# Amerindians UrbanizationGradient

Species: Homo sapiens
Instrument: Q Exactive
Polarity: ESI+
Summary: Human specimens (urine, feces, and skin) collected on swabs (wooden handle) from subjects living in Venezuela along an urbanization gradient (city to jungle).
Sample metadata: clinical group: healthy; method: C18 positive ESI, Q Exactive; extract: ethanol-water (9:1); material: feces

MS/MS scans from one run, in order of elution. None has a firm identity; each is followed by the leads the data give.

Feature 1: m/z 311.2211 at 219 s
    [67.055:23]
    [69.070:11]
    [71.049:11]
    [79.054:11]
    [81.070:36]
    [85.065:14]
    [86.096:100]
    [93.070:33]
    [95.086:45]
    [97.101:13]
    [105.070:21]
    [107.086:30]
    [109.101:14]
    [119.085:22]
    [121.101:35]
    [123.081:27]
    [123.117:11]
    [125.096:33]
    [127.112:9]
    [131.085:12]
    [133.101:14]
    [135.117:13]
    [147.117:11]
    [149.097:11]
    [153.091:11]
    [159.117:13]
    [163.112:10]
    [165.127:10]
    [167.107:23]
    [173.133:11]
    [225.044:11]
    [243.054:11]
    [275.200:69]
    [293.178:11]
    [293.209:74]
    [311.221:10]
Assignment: Neutral losses: 2 H2O to 275.200. Low-mass fragments fit 149.097 C10H13O+, 147.117 C11H15+, 135.117 C10H15+, 133.101 C10H13+, 127.112 C8H15O+, 123.117 C9H15+, 123.081 C8H11O+, 121.101 C9H13+, 119.085 C9H11+, 109.101 C8H13+, 107.086 C8H11+, 105.070 C8H9+, 97.101 C7H13+, 95.086 C7H11+, 93.070 C7H9+, 86.096 C5H12N+, 81.070 C6H9+, 79.054 C6H7+, 71.049 C4H7O+, 69.070 C5H9+, 67.055 C5H7+. Possible markers: 86.096 (leucine or isoleucine immonium). No formula scored well. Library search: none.

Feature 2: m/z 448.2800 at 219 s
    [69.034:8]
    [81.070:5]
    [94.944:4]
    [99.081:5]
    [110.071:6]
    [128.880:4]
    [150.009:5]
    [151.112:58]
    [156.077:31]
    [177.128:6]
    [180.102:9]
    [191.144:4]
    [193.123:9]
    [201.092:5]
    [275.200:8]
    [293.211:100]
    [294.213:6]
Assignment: Ion formula probably C24H38N3O5+. Another ion of the same compound would help confirm this.
Assigned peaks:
  293.211 C18H29O3+
  275.200 C18H27O2+
  201.092 C13H13O2+
  193.123 C12H17O2+
  180.102 C10H14NO2+
  177.128 C12H17O+
  156.077 C6H10N3O2+
  151.112 C10H15O+
  110.071 C5H8N3+
  99.081 C6H11O+
  81.070 C6H9+
  69.034 C4H5O+

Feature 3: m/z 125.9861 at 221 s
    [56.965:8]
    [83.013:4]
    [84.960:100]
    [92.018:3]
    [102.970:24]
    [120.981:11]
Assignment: Likely calcium adduct ion: CaC3H4NO2+.
